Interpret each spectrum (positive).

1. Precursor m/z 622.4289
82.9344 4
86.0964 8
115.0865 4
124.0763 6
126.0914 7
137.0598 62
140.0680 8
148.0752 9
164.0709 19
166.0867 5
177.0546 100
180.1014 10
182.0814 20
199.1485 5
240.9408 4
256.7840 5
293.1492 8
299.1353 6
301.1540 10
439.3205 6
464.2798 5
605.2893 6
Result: Small ions: 124.0763 C7H10NO+, 86.0964 C5H12N+. Retention time: 207 s.

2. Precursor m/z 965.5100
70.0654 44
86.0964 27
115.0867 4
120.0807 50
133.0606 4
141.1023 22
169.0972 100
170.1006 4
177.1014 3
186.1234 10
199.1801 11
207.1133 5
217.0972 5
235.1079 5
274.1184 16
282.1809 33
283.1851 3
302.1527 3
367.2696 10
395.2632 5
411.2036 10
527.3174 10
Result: Small ions: 120.0807 C8H10N+, 86.0964 C5H12N+, 70.0654 C4H8N+. Commonly read as 120.0807 (phenylalanine immonium), 86.0964 (leucine or isoleucine immonium), 70.0654 (proline immonium), though other structures fit. Retention time: 189 s.

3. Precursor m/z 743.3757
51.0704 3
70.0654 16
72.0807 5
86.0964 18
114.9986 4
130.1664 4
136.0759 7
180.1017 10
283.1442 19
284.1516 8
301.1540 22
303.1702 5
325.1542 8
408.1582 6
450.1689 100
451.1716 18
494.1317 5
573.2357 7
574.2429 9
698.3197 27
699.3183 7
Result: Losses from the precursor: C2H7N to 698.3197. Small ions: 86.0964 C5H12N+, 72.0807 C4H10N+, 70.0654 C4H8N+. Commonly read as 86.0964 (leucine or isoleucine immonium), 70.0654 (proline immonium), though other structures fit. Retention time: 191 s.

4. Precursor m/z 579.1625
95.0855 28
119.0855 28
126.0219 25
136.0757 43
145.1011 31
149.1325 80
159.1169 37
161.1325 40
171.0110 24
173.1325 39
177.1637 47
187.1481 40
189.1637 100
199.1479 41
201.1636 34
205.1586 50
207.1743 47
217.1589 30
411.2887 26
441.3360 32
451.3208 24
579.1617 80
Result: Small ions: 173.1325 C13H17+, 161.1325 C12H17+, 159.1169 C12H15+, 149.1325 C11H17+, 145.1011 C11H13+, 119.0855 C9H11+, 95.0855 C7H11+. Retention time: 196 s.

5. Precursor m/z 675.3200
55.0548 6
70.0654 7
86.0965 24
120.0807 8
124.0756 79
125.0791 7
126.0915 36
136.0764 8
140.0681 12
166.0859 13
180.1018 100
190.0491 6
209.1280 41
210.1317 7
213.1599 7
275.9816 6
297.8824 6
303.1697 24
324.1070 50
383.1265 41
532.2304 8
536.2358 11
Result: Small ions: 136.0764 C8H10NO+, 120.0807 C8H10N+, 86.0965 C5H12N+, 70.0654 C4H8N+, 55.0548 C4H7+. Commonly read as 86.0965 (leucine or isoleucine immonium), though other structures fit. Retention time: 204 s.

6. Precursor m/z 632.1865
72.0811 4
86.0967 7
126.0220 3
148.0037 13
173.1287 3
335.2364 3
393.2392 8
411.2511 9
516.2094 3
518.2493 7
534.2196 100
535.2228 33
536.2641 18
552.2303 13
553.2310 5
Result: Losses from the precursor: SO3 to 552.2303. Small ions: 86.0967 C5H12N+. Retention time: 178 s.

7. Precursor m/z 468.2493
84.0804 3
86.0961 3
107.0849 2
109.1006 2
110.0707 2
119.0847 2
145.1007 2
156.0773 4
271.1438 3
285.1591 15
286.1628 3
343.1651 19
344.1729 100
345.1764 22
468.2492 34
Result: Best ion formula, uncertain: C26H34N3O5+. The call may need more than this one scan. (p = 0.66). Retention time: 180 s.
Fragment ions: 285.1591: C17H21N2O2+; 343.1651: C19H23N2O4+; 344.1729: C19H24N2O4+•; 468.2492: C26H34N3O5+ (precursor)

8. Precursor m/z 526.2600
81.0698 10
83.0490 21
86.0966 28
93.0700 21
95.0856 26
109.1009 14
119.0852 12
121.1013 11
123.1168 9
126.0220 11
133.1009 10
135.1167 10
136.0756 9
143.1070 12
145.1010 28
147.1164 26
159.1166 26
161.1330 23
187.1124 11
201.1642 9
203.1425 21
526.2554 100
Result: Formula candidates: C30H40NO5S+ (score 0.14, explains 100%); C33H36NO5+ (score 0.11, explains 96%). Small ions: 161.1330 C12H17+, 159.1166 C12H15+, 147.1164 C11H15+, 145.1010 C11H13+, 143.1070 C8H15O2+, 135.1167 C10H15+, 133.1009 C10H13+, 123.1168 C9H15+, 121.1013 C9H13+, 119.0852 C9H11+, 109.1009 C8H13+, 95.0856 C7H11+, 93.0700 C7H9+, 86.0966 C5H12N+, 81.0698 C6H9+. Commonly read as 86.0966 (leucine or isoleucine immonium), though other structures fit. Retention time: 211 s.

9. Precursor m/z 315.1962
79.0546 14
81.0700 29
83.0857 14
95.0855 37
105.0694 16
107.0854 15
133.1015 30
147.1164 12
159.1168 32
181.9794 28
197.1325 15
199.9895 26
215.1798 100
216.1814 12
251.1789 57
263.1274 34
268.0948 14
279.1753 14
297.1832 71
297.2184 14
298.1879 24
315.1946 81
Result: Losses from the precursor: 2 H2O to 279.1753. Small ions: 159.1168 C12H15+, 147.1164 C11H15+, 133.1015 C10H13+, 107.0854 C8H11+, 105.0694 C8H9+, 95.0855 C7H11+, 83.0857 C6H11+, 81.0700 C6H9+, 79.0546 C6H7+. Retention time: 177 s.

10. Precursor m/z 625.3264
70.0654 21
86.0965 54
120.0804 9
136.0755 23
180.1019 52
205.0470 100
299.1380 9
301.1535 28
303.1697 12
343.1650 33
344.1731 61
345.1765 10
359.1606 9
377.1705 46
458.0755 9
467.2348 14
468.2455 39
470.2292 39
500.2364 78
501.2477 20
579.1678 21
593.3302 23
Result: Small ions: 120.0804 C8H10N+, 86.0965 C5H12N+, 70.0654 C4H8N+. Commonly read as 86.0965 (leucine or isoleucine immonium), 70.0654 (proline immonium), though other structures fit. Retention time: 193 s.

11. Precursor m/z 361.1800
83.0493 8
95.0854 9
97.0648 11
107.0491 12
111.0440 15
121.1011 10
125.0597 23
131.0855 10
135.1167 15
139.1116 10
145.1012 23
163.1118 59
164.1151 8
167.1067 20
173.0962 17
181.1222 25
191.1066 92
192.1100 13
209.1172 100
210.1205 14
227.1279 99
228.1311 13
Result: Small ions: 145.1012 C11H13+, 135.1167 C10H15+, 131.0855 C10H11+, 121.1011 C9H13+, 95.0854 C7H11+. Retention time: 184 s.

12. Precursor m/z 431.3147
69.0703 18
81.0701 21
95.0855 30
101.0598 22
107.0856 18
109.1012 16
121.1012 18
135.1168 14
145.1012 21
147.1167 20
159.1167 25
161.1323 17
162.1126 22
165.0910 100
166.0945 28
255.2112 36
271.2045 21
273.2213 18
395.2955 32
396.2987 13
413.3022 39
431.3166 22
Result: Composition C27H43O4+; not identified further. This scan alone may not settle the call. (p = 0.95). Retention time: 212 s.
Fragment ions: 69.0703: C5H9+; 81.0701: C6H9+; 95.0855: C7H11+; 101.0598: C5H9O2+; 107.0856: C8H11+; 109.1012: C8H13+; 121.1012: C9H13+; 135.1168: C10H15+; 145.1012: C11H13+; 147.1167: C11H15+; 159.1167: C12H15+; 161.1323: C12H17+; 165.0910: C10H13O2+; 255.2112: C19H27+; 271.2045: C19H27O+; 273.2213: C19H29O+; 395.2955: C27H39O2+ (loss of 2 H2O); 413.3022: C27H41O3+ (loss of H2O); 431.3166: C27H43O4+ (precursor)

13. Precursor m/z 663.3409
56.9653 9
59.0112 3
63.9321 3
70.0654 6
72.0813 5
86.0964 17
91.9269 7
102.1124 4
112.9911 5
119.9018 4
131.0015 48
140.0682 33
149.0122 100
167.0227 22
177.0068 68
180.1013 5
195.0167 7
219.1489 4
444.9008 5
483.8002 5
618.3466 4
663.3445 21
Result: Small ions: 86.0964 C5H12N+, 72.0813 C4H10N+, 70.0654 C4H8N+. Commonly read as 86.0964 (leucine or isoleucine immonium), though other structures fit. Retention time: 199 s.

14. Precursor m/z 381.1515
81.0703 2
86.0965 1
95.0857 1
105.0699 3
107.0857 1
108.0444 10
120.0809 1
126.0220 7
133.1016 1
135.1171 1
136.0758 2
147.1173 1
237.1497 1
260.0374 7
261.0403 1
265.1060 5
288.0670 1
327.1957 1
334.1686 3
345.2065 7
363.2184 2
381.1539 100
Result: Small ions: 147.1173 C11H15+, 135.1171 C10H15+, 133.1016 C10H13+, 120.0809 C8H10N+, 107.0857 C8H11+, 105.0699 C8H9+, 95.0857 C7H11+, 86.0965 C5H12N+, 81.0703 C6H9+. Retention time: 179 s.

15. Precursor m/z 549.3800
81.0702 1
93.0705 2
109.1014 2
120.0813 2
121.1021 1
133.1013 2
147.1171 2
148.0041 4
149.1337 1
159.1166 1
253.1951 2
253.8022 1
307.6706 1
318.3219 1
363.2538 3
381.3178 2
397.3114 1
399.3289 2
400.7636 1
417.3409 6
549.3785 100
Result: Losses from the precursor: C5H8O4 to 417.3409. Small ions: 159.1166 C12H15+, 147.1171 C11H15+, 133.1013 C10H13+, 121.1021 C9H13+, 120.0813 C8H10N+, 109.1014 C8H13+, 93.0705 C7H9+, 81.0702 C6H9+. Commonly read as 120.0813 (phenylalanine immonium), though other structures fit. Retention time: 209 s.

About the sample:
Organism or sample type: Mus musculus
Acquired on: Q Exactive
Study design: Fecal metabolomics of mice subjected to sleep disruption compared with undisturbed controls. Mice on regular chow or high-fat diet were sampled before sleep disruption and 2 and 4 days after it began.
Preparation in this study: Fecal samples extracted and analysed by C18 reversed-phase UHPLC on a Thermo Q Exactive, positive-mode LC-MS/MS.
Medium: high-fat diet
Time: before sleep disruption
Treatment: control (no sleep disruption)
Method: C18 RP UHPLC, Q Exactive, positive mode
Material: feces
Latitude and longitude as deposited: 42.06 N, 87.67 W
Strain: C57BL/6N
Data set: ONR MouseStudy
